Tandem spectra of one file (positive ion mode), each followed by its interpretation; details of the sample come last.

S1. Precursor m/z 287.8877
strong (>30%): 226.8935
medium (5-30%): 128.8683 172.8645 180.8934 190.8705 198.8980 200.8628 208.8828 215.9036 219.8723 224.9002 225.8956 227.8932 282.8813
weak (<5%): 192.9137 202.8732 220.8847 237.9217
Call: Likely inorganic or metal-containing ion. Confidence 0.80. RT 761 s.

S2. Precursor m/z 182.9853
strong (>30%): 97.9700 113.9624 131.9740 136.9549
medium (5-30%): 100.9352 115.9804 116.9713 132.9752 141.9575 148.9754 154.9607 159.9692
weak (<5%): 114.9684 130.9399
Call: Likely inorganic or metal-containing ion. Confidence 0.80. RT 797 s.

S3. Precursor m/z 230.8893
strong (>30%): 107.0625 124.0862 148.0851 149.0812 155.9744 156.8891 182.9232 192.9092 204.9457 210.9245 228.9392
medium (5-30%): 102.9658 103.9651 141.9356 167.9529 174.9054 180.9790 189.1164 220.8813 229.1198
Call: Likely inorganic or metal-containing ion. Confidence 0.80. RT 757 s.

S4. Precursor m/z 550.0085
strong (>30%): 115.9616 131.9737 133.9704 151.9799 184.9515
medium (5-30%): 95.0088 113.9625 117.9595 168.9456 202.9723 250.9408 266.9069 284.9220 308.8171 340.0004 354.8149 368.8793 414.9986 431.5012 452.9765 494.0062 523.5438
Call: Likely inorganic or metal-containing ion. Confidence 0.65. RT 755 s.

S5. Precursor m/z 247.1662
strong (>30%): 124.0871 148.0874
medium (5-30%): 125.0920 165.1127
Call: Tentative composition C12H19N6+. Confidence 0.74. RT 731 s.
Annotated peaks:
- 124.0871 = C6H10N3+ loss of C6H9N3
- 148.0874 = C8H10N3+ loss of C4H9N3
- 165.1127 = C8H13N4+ loss of C4H6N2

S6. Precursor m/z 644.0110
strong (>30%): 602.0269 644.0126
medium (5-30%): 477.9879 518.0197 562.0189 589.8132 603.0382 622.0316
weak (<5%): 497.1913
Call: Likely inorganic or metal-containing ion. A better scan would help confirm this. Confidence 0.78. RT 772 s.

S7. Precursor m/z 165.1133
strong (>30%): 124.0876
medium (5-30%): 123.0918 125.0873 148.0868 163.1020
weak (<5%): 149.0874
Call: Composition C8H13N4+; not identified further. A better scan would help confirm this. Confidence 0.98. RT 731 s.
Annotated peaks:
- 123.0918 = C7H11N2+ loss of CH2N2
- 124.0876 = C6H10N3+ loss of C2H3N
- 148.0868 = C8H10N3+ loss of NH3

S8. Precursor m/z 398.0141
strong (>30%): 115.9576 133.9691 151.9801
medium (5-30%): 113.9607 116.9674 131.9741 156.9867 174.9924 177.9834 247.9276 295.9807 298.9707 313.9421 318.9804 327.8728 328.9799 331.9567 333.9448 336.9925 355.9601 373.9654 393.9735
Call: Likely inorganic or metal-containing ion. Confidence 0.80. RT 781 s.

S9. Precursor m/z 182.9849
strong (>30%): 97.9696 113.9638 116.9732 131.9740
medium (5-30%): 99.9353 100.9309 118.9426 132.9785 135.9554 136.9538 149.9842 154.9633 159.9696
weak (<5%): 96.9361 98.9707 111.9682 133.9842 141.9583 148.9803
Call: Likely inorganic or metal-containing ion. Confidence 0.80. RT 764 s.

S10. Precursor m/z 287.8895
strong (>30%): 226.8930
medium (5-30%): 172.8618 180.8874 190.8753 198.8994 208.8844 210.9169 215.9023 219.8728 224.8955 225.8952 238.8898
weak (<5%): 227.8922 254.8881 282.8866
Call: Likely inorganic or metal-containing ion. Confidence 0.80. RT 759 s.

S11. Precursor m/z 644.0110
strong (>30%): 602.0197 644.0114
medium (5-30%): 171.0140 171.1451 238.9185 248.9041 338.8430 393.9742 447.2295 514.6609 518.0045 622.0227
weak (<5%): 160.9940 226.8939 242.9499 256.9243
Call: Likely inorganic or metal-containing ion. A better scan would help confirm this. Confidence 0.78. RT 764 s.

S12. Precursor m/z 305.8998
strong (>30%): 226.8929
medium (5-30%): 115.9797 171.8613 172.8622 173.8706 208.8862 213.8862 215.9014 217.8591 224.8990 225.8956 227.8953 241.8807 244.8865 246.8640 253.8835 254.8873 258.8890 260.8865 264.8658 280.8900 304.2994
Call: Likely inorganic or metal-containing ion. Confidence 0.80. RT 740 s.

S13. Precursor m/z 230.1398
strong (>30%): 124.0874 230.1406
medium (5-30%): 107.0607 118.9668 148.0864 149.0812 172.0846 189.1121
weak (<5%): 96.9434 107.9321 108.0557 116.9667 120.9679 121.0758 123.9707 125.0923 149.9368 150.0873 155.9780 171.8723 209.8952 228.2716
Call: Tentative composition C12H16N5+. A better scan would help confirm this. Confidence 0.80. RT 738 s.
Annotated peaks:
- 107.0607 = C6H7N2+ loss of C6H9N3
- 108.0557 = C5H6N3+ loss of C7H10N2
- 121.0758 = C7H9N2+ loss of C5H7N3
- 124.0874 = C6H10N3+ loss of C6H6N2
- 148.0864 = C8H10N3+ loss of C4H6N2
- 149.0812 = C7H9N4+ loss of C5H7N
- 230.1406 = C12H16N5+ (precursor)

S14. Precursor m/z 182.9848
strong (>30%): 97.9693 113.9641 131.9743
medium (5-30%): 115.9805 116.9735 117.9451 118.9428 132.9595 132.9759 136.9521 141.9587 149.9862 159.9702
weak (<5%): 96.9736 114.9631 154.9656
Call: Likely inorganic or metal-containing ion. Confidence 0.80. RT 766 s.

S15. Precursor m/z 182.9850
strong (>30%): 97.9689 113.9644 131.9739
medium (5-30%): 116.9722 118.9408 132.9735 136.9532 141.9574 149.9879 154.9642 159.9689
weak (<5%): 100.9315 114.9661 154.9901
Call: Likely inorganic or metal-containing ion. Confidence 0.80. RT 754 s.

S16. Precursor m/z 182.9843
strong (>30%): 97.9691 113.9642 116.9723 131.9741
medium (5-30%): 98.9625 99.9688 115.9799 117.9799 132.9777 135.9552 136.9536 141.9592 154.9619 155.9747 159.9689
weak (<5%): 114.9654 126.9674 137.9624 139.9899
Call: Likely inorganic or metal-containing ion. Confidence 0.80. RT 745 s.

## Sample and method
Organism listed for the study: Chordata
Acquired on: maXis
Health: no disease reported
Method: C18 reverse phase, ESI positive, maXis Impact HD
Extract: methanol (100%)
Material: feces (bile acid extract)
Animal group: reptile
Dataset: TEST Bile Acids
Keywords: Bile Acids
